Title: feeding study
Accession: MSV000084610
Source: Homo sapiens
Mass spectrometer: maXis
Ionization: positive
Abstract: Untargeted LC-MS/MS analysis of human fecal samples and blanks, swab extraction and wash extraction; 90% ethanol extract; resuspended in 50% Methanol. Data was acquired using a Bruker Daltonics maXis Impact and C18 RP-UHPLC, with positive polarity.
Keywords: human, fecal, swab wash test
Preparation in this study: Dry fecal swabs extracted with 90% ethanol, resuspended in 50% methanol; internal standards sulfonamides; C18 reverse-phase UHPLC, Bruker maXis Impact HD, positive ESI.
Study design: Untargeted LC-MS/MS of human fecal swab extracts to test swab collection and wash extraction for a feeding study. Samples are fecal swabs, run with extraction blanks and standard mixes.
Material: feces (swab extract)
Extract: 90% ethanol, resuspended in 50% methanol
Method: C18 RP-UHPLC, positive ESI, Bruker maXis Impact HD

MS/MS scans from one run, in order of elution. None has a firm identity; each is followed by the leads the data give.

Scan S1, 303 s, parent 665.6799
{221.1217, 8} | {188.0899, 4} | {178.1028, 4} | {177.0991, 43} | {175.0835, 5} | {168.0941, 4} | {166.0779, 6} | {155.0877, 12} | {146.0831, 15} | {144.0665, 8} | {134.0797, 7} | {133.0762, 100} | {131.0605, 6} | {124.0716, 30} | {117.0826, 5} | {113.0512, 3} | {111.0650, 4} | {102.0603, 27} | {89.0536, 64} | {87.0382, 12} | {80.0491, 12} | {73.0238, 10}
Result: Low-mass fragments fit 144.0665 C6H10NO3+, 133.0762 C8H9N2+, 131.0605 C8H7N2+. No confident formula. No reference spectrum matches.

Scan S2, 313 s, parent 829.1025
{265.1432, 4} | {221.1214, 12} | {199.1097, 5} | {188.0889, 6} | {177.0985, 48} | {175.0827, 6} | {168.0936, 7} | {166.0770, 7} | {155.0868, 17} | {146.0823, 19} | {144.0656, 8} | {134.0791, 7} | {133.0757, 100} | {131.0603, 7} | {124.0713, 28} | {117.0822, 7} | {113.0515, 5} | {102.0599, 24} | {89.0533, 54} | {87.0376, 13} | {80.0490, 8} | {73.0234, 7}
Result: Low-mass fragments fit 155.0868 C12H11+, 146.0823 C6H12NO3+, 144.0656 C6H10NO3+, 131.0603 C8H7N2+. No confident formula. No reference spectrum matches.

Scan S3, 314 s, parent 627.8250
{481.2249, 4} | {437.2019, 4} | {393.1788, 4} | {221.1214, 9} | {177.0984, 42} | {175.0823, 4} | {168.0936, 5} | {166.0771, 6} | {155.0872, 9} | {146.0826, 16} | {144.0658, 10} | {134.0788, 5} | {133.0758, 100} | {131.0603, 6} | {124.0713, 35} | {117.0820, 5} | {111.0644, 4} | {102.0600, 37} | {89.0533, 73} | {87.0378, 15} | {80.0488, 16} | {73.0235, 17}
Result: Low-mass fragments fit 144.0658 C6H10NO3+, 131.0603 C8H7N2+. No confident formula. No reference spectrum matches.

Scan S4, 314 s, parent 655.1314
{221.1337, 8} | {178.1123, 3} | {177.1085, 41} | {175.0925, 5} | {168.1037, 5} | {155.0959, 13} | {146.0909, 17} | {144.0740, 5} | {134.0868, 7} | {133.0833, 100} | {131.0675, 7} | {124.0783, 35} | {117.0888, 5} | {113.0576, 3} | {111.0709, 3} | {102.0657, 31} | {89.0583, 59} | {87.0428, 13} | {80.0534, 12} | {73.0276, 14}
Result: Low-mass fragments fit 102.0657 C3H8N3O+, 73.0276 C3H5O2+. No confident formula. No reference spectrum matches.

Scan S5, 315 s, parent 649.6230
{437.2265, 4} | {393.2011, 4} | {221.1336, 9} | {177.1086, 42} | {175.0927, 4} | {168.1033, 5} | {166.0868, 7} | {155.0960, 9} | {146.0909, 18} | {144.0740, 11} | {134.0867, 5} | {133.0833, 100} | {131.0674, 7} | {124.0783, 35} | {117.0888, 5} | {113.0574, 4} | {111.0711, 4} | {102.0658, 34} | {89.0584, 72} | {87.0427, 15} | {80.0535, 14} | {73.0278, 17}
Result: Low-mass fragments fit 102.0658 C3H8N3O+, 73.0278 C3H5O2+. No confident formula. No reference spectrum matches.

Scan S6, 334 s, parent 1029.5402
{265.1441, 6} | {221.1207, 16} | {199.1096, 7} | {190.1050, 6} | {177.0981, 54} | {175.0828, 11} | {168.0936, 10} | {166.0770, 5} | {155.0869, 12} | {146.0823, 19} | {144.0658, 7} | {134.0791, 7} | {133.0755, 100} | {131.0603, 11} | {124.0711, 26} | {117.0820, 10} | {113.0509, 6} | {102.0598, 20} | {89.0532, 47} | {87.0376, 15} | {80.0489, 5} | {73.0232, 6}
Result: Low-mass fragments fit 155.0869 C12H11+, 146.0823 C6H12NO3+, 144.0658 C6H10NO3+, 131.0603 C8H7N2+. No confident formula. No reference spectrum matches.

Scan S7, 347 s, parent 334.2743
{334.2749, 100} C21H36NO2+ (precursor) | {240.0510, 3} | {222.0417, 3} | {204.0337, 4} | {180.1025, 24} C10H14NO2+ | {177.0903, 4} C11H13O2+ | {173.1323, 3} C13H17+ | {169.0879, 3} | {165.0915, 5} C10H13O2+ | {157.0189, 3} | {135.1183, 3} C10H15+ | {123.1201, 3} | {123.0816, 4} C8H11O+ | {121.0994, 3} | {109.1042, 3} | {105.0319, 5} | {97.1042, 4} | {97.0648, 4} C6H9O+ | {95.0863, 3} C7H11+ | {91.0539, 3} C7H7+ | {81.0518, 4} | {80.0498, 14} C5H6N+
Result: Best ion formula, uncertain: C21H36NO2+.
Chance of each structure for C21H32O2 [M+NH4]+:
Calusterone, CC1CC2=CC(=O)CCC2(C)C2CCC3(C)C(CCC3(C)O)C12: 0.28
pregnenolone, CC(=O)C1CCC2C3CC=C4CC(O)CCC4(C)C3CCC12C: 0.05
not listed: 0.67

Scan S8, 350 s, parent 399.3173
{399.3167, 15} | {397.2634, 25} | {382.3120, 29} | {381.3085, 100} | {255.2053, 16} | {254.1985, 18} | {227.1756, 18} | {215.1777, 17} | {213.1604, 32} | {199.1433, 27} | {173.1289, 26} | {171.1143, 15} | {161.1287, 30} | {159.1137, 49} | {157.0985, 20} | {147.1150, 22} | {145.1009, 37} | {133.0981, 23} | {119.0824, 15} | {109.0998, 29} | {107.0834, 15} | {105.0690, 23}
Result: Losses from the precursor: H2O to 381.3085. No confident formula. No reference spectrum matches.
